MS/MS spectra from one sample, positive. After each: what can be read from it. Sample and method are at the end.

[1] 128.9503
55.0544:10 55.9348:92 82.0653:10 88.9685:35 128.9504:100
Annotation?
Tentative composition C2H3Cl2O2+. Observed at 3.6 min.

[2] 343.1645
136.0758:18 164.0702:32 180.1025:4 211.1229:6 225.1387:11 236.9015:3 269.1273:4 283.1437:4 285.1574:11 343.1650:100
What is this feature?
Ion C19H23N2O4+, likely [M+H]+ of C19H22N2O4; structure open. A better scan would help confirm this. Observed at 3.8 min.
Peak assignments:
m/z 136.0758 C8H10NO+
m/z 164.0702 C9H10NO2+
m/z 180.1025 C10H14NO2+
m/z 211.1229 C14H15N2+
m/z 225.1387 C15H17N2+
m/z 283.1437 C17H19N2O2+ (loss of C2H4O2)
m/z 343.1650 C19H23N2O4+ precursor

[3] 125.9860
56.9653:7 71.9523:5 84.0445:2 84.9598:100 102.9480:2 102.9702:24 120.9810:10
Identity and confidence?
Reads as calcium adduct ion (CaC3H4NO2+). Observed at 4.0 min.

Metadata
Sample origin: Mus musculus
Acquired on: Q Exactive
Sample: setting: chronic disruption of rhythms; method: C18 reverse phase, positive mode, Q Exactive; social defeat: SHC; latitude and longitude as deposited: 40.10 N, 107.25 W; strain: C57BL/6N; material: feces; time: day -1; treatment: vehicle (borate-buffered saline)
Dataset: ONR Primary - Stool
